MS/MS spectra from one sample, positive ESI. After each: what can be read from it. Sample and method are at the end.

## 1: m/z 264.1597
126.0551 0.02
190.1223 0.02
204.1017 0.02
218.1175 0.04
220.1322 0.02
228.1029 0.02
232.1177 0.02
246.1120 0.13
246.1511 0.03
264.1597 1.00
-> The ion is C15H22NO3+. RT = 0.6 min

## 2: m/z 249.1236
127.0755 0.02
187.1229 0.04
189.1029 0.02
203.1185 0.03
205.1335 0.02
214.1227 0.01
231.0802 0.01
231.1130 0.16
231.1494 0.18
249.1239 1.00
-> The ion is C13H17N2O3+. Confidence 0.99. RT = 0.6 min.
Peak formulas, by exact mass: 127.0755 C7H11O2+ | 187.1229 C12H15N2+ loss of CH2O3 | 189.1029 C11H13N2O+ loss of C2H4O2 | 203.1185 C12H15N2O+ loss of CH2O2 | 205.1335 C12H17N2O+ loss of CO2 | 231.1130 C13H15N2O2+ loss of H2O | 249.1239 C13H17N2O3+ (precursor)

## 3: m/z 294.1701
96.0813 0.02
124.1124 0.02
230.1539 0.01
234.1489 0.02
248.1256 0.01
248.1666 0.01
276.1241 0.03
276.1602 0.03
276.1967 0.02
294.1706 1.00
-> The ion is C16H24NO4+. This scan alone may not settle the call. Confidence 0.95. RT = 0.6 min.
Peak formulas, by exact mass: 96.0813 C6H10N+ | 124.1124 C8H14N+ | 230.1539 C15H20NO+ loss of CH2O2 + H2O | 234.1489 C14H20NO2+ loss of C2H4O2 | 276.1602 C16H22NO3+ loss of H2O | 294.1706 C16H24NO4+ (precursor)

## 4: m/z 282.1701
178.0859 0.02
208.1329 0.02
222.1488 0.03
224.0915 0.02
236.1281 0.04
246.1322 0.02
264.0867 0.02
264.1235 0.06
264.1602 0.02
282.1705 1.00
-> C15H24NO4+; most likely C15H23NO4 as [M+H]+. No structure assigned. Confidence 0.72. RT = 0.6 min.
Peak formulas, by exact mass: 178.0859 C10H12NO2+ | 208.1329 C12H18NO2+ loss of C3H6O2 | 222.1488 C13H20NO2+ loss of C2H4O2 | 224.0915 C11H14NO4+ loss of C4H10 | 236.1281 C13H18NO3+ loss of C2H6O | 264.1602 C15H22NO3+ loss of H2O | 282.1705 C15H24NO4+ (precursor)

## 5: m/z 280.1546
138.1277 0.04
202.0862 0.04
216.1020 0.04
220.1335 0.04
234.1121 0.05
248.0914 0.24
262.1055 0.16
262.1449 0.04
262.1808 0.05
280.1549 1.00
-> Tentative composition C15H22NO4+. This scan alone may not settle the call. RT = 0.7 min

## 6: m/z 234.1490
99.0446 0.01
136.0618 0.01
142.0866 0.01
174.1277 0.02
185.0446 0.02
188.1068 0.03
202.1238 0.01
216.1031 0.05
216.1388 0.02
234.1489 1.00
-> The ion is C14H20NO2+. Confidence 0.99. RT = 0.7 min.
Peak formulas, by exact mass: 99.0446 C5H7O2+ | 142.0866 C7H12NO2+ loss of C7H8 | 174.1277 C12H16N+ loss of C2H4O2 | 188.1068 C12H14NO+ loss of C2H6O | 202.1238 C13H16NO+ loss of CH4O | 216.1388 C14H18NO+ loss of H2O | 234.1489 C14H20NO2+ (precursor)

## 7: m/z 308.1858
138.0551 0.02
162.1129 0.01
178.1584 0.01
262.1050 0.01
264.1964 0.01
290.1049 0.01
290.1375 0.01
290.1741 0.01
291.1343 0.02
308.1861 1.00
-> C17H26NO4+; most likely C17H25NO4 as [M+H]+. No structure assigned. This scan alone may not settle the call. Confidence 0.74. RT = 0.7 min.
Peak formulas, by exact mass: 138.0551 C7H8NO2+ | 162.1129 C7H16NO3+ | 264.1964 C16H26NO2+ loss of CO2 | 308.1861 C17H26NO4+ (precursor)

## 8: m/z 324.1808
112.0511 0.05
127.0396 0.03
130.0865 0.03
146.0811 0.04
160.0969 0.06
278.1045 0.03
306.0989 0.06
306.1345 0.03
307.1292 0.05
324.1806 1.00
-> Tentative composition C17H26NO5+. This scan alone may not settle the call. Confidence 0.80. RT = 0.7 min.
Peak formulas, by exact mass: 127.0396 C6H7O3+ | 130.0865 C6H12NO2+ | 146.0811 C6H12NO3+ | 160.0969 C7H14NO3+ | 324.1806 C17H26NO5+ (precursor)

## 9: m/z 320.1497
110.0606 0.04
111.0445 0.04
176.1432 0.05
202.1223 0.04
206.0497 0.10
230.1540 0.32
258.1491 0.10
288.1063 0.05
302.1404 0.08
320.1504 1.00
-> C17H22NO5+; most likely C17H21NO5 as [M+H]+. No structure assigned. This scan alone may not settle the call. Confidence 0.79. RT = 0.7 min.
Peak formulas, by exact mass: 110.0606 C6H8NO+ | 111.0445 C6H7O2+ | 176.1432 C12H18N+ | 202.1223 C13H16NO+ | 230.1540 C15H20NO+ loss of C2H2O4 | 258.1491 C16H20NO2+ loss of CH2O3 | 320.1504 C17H22NO5+ (precursor)

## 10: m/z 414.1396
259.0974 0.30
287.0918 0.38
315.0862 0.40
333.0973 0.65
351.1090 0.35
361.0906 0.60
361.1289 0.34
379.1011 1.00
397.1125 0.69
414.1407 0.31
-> C18H24NO10+; most likely C18H20O10 as [M+NH4]+. No structure assigned. Confidence 0.95. RT = 0.7 min.
Peak formulas, by exact mass: 259.0974 C15H15O4+ | 287.0918 C16H15O5+ | 315.0862 C17H15O6+ loss of CH9NO4 | 333.0973 C17H17O7+ loss of CH7NO3 | 351.1090 C17H19O8+ loss of CH5NO2 | 414.1407 C18H24NO10+ (precursor)

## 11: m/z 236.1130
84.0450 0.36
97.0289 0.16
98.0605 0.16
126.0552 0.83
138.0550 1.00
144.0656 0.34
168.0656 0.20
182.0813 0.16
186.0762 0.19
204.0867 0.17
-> Likely Methyl 2-acetamido-2-deoxy-glucopyranoside, COC1OC(CO)C(O)C(O)C1NC(C)=O or a close isomer (C9H17NO6, [M+H]+). Confidence 0.78. RT = 0.7 min.
Peak formulas, by exact mass: 84.0450 C4H6NO+ | 97.0289 C5H5O2+ | 98.0605 C5H8NO+ | 126.0552 C6H8NO2+ | 138.0550 C7H8NO2+ loss of C2H10O4 | 144.0656 C6H10NO3+ loss of C3H8O3 | 168.0656 C8H10NO3+ loss of CH8O3 | 182.0813 C9H12NO3+ loss of 3 H2O | 186.0762 C8H12NO4+ loss of CH6O2 | 204.0867 C8H14NO5+ loss of CH4O

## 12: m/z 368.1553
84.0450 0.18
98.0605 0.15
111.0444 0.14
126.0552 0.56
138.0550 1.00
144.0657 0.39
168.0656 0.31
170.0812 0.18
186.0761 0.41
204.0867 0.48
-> Tentatively CC(=O)NC1C(OC2OC(C)C(O)C(O)C2O)OC(CO)C(O)C1O or a related isomer (C14H25NO10, [M+H]+). Confidence 0.50. RT = 0.7 min.
Peak formulas, by exact mass: 84.0450 C4H6NO+ | 98.0605 C5H8NO+ | 111.0444 C6H7O2+ | 126.0552 C6H8NO2+ | 138.0550 C7H8NO2+ | 144.0657 C6H10NO3+ | 168.0656 C8H10NO3+ | 170.0812 C8H12NO3+ | 186.0761 C8H12NO4+ | 204.0867 C8H14NO5+

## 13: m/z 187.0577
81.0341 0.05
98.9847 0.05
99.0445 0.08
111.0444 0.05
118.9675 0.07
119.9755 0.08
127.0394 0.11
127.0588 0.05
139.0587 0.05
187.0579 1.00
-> Tentative composition C6H12NaO5+. RT = 0.7 min

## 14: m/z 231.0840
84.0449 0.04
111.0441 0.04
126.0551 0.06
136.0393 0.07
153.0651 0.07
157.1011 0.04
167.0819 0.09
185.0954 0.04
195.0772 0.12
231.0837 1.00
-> C8H16NaO6+; most likely C8H16O6 as [M+Na]+. No structure assigned. RT = 0.8 min

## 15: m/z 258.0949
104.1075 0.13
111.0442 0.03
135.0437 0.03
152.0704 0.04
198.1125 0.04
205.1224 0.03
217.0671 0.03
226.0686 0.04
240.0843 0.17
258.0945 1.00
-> Likely Methyl 2-acetamido-2-deoxy-glucopyranoside, COC1OC(CO)C(O)C(O)C1NC(C)=O or a close isomer (C9H17NO6, [M+Na]+). Class: Organooxygen compounds. Another ion of the same compound would help confirm this. Confidence 0.72. RT = 0.8 min.
Peak formulas, by exact mass: 104.1075 C5H14NO+ | 111.0442 C6H7O2+ | 135.0437 C8H7O2+ | 152.0704 C8H10NO2+ | 226.0686 C8H13NNaO5+ loss of CH4O | 240.0843 C9H15NNaO5+ loss of H2O | 258.0945 C9H17NNaO6+ (precursor)

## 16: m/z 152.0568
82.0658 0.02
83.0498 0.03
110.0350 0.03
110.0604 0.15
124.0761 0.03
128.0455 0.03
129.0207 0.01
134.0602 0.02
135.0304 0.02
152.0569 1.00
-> The ion is C5H6N5O+. RT = 0.8 min

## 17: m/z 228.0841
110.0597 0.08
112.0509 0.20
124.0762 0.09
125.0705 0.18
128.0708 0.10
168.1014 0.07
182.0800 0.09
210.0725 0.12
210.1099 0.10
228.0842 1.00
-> C8H15NNaO5+; most likely C8H15NO5 as [M+Na]+. No structure assigned. This scan alone may not settle the call. Confidence 0.88. RT = 0.8 min.
Peak formulas, by exact mass: 110.0597 C6H8NO+ | 124.0762 C7H10NO+ | 128.0708 C6H10NO2+ | 182.0800 C7H13NNaO3+ loss of CH2O2 | 228.0842 C8H15NNaO5+ (precursor)

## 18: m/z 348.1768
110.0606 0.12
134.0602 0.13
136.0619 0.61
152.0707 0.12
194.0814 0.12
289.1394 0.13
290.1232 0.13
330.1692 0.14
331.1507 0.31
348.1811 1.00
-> Losses from the precursor: NH3 to 331.1507. By mass alone: 152.0707 C8H10NO2+, 136.0619 C5H6N5+, 110.0606 C6H8NO+. No formula scored well. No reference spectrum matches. RT = 0.9 min

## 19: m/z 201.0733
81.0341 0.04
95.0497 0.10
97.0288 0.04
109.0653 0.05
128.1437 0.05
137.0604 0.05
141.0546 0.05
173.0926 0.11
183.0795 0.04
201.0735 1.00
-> Tentative composition C7H14NaO5+. RT = 0.9 min

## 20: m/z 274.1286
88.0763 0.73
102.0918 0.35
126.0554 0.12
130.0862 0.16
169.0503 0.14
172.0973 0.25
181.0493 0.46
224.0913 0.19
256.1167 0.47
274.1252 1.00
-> By mass alone: 172.0973 C8H14NO3+, 169.0503 C8H9O4+, 130.0862 C6H12NO2+, 126.0554 C6H8NO2+, 102.0918 C5H12NO+, 88.0763 C4H10NO+. No formula scored well. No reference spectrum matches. RT = 0.9 min

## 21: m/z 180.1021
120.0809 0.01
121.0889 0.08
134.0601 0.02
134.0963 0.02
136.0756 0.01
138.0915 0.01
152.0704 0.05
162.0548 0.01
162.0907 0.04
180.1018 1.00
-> C10H14NO2+; most likely C10H13NO2 as [M+H]+. No structure assigned. Confidence 0.86. RT = 0.9 min.
Peak formulas, by exact mass: 120.0809 C8H10N+ loss of C2H4O2 | 134.0601 C8H8NO+ loss of C2H6O | 134.0963 C9H12N+ loss of CH2O2 | 136.0756 C8H10NO+ loss of C2H4O | 138.0915 C8H12NO+ loss of C2H2O | 152.0704 C8H10NO2+ loss of C2H4 | 180.1018 C10H14NO2+ (precursor)

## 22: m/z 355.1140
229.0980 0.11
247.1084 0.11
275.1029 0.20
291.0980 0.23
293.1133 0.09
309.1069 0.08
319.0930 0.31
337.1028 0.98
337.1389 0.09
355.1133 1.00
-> C15H19N2O8+; most likely C15H18N2O8 as [M+H]+. No structure assigned. Confidence 0.86. RT = 0.9 min.
Candidates for C15H18N2O8 [M+H]+, with the chance of each: O=C(O)CCCC(NC=CC1=CC(C(=O)O)=NC(C(=O)O)C1)C(=O)O (in silico), p=8% | Nc1c(CC(=O)O)c(N)c(CC(=O)O)c(CC(=O)O)c1CCC(=O)O, p=4% | Nc1c(CCC(=O)O)c(CC(=O)O)c(N)c(CC(=O)O)c1CC(=O)O, p=3% | none of these, p=85%
Peak formulas, by exact mass: 229.0980 C13H13N2O2+ | 247.1084 C13H15N2O3+ | 275.1029 C14H15N2O4+ loss of CH4O4 | 291.0980 C14H15N2O5+ loss of CH2O2 + H2O | 293.1133 C14H17N2O5+ loss of CH2O3 | 319.0930 C15H15N2O6+ loss of 2 H2O | 337.1028 C15H17N2O7+ loss of H2O | 355.1133 C15H19N2O8+ (precursor)

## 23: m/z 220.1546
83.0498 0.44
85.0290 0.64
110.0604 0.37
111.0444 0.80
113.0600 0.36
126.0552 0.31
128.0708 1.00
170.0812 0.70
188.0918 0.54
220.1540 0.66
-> C10H22NO4+; most likely C10H21NO4 as [M+H]+. No structure assigned. Confidence 0.79. RT = 1.0 min.
Peak formulas, by exact mass: 83.0498 C5H7O+ | 85.0290 C4H5O2+ | 110.0604 C6H8NO+ | 111.0444 C6H7O2+ | 113.0600 C6H9O2+ | 220.1540 C10H22NO4+ (precursor)

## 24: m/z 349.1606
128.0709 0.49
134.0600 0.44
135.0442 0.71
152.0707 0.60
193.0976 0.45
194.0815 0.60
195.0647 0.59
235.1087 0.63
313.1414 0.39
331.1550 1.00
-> C14H25N2O8+; most likely C14H24N2O8 as [M+H]+. No structure assigned. Confidence 0.90. RT = 1.0 min.
Peak formulas, by exact mass: 128.0709 C6H10NO2+ | 134.0600 C8H8NO+ | 135.0442 C8H7O2+ | 152.0707 C8H10NO2+ | 235.1087 C12H15N2O3+

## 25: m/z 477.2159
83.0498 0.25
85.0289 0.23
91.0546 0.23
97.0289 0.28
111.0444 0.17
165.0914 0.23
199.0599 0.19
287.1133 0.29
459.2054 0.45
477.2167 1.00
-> By mass alone: 165.0914 C10H13O2+, 111.0444 C6H7O2+, 97.0289 C5H5O2+, 91.0546 C7H7+, 85.0289 C4H5O2+, 83.0498 C5H7O+. No formula scored well. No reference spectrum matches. RT = 1.0 min

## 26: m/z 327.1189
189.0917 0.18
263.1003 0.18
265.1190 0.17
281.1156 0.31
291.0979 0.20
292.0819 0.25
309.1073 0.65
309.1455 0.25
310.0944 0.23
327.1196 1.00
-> The ion is C14H19N2O7+. Confidence 0.99. RT = 1.0 min.
Peak formulas, by exact mass: 189.0917 C12H13O2+ | 265.1190 C13H17N2O4+ loss of CH2O3 | 291.0979 C14H15N2O5+ loss of 2 H2O | 292.0819 C14H14NO6+ loss of H2O + NH3 | 327.1196 C14H19N2O7+ (precursor)

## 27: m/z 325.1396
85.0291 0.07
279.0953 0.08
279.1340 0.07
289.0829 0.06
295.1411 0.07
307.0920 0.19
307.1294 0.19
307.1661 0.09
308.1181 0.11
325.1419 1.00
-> C15H21N2O6+; most likely C15H20N2O6 as [M+H]+. No structure assigned. Confidence 0.70. RT = 1.1 min.
Peak formulas, by exact mass: 85.0291 C4H5O2+ | 279.1340 C14H19N2O4+ loss of CH2O2 | 307.1294 C15H19N2O5+ loss of H2O | 325.1419 C15H21N2O6+ (precursor)

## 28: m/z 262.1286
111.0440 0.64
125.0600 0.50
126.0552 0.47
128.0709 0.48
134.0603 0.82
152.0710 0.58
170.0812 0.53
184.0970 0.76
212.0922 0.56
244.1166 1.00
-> C11H20NO6+; most likely C11H19NO6 as [M+H]+. No structure assigned. Confidence 0.72. RT = 1.1 min.
Peak formulas, by exact mass: 111.0440 C6H7O2+ | 125.0600 C7H9O2+ | 126.0552 C6H8NO2+ | 128.0709 C6H10NO2+ | 134.0603 C8H8NO+ | 152.0710 C8H10NO2+ | 170.0812 C8H12NO3+ loss of C3H8O3 | 184.0970 C9H14NO3+ loss of C2H6O3 | 212.0922 C10H14NO4+ loss of CH6O2

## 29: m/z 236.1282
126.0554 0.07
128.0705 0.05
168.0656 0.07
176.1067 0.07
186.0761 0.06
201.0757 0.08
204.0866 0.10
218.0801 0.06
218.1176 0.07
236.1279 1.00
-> Tentative composition C13H18NO3+. Confidence 0.81. RT = 1.1 min.
Peak formulas, by exact mass: 126.0554 C6H8NO2+ | 128.0705 C6H10NO2+ | 168.0656 C8H10NO3+ loss of C5H8 | 176.1067 C11H14NO+ loss of C2H4O2 | 218.1176 C13H16NO2+ loss of H2O | 236.1279 C13H18NO3+ (precursor)

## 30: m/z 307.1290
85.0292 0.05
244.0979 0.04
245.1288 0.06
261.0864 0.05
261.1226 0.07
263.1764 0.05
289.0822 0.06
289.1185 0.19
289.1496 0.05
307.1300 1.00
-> C15H19N2O5+; most likely C15H18N2O5 as [M+H]+. No structure assigned. Confidence 0.76. RT = 1.1 min.
Peak formulas, by exact mass: 85.0292 C4H5O2+ | 244.0979 C14H14NO3+ loss of CH5NO2 | 245.1288 C14H17N2O2+ loss of CH2O3 | 289.1185 C15H17N2O4+ loss of H2O | 307.1300 C15H19N2O5+ (precursor)

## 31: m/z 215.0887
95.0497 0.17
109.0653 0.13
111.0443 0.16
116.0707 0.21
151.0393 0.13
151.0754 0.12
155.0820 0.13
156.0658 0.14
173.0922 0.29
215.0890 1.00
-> C8H16NaO5+; most likely C8H16O5 as [M+Na]+. No structure assigned. RT = 1.2 min

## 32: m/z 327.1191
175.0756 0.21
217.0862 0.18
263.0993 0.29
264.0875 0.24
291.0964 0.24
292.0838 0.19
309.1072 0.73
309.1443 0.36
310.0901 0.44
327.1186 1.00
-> The ion is C14H19N2O7+. Confidence 0.95. RT = 1.3 min.
Peak formulas, by exact mass: 175.0756 C11H11O2+ | 217.0862 C13H13O3+ | 264.0875 C13H14NO5+ loss of CH5NO2 | 327.1186 C14H19N2O7+ (precursor)

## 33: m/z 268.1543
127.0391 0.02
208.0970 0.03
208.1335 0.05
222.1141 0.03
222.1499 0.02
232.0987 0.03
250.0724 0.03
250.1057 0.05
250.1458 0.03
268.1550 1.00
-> Tentative composition C14H22NO4+. This scan alone may not settle the call. Confidence 0.80. RT = 1.4 min.
Peak formulas, by exact mass: 127.0391 C6H7O3+ | 208.0970 C11H14NO3+ loss of C3H8O | 208.1335 C12H18NO2+ loss of C2H4O2 | 222.1499 C13H20NO2+ loss of CH2O2 | 268.1550 C14H22NO4+ (precursor)

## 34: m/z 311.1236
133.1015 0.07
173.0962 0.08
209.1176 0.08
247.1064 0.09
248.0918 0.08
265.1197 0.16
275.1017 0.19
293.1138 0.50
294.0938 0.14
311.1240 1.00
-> C14H19N2O6+; most likely C14H18N2O6 as [M+H]+. No structure assigned. Confidence 0.71. RT = 1.4 min.
Peak formulas, by exact mass: 209.1176 C12H17O3+ | 248.0918 C13H14NO4+ loss of CH5NO2 | 265.1197 C13H17N2O4+ loss of CH2O2 | 293.1138 C14H17N2O5+ loss of H2O | 311.1240 C14H19N2O6+ (precursor)

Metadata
Source given for the study: environmental samples
Instrument: Q Exactive
Preparation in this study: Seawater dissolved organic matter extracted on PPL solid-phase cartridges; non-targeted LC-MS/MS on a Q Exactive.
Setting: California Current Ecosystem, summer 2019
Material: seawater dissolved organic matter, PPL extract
Extract: PPL solid-phase extraction
Project: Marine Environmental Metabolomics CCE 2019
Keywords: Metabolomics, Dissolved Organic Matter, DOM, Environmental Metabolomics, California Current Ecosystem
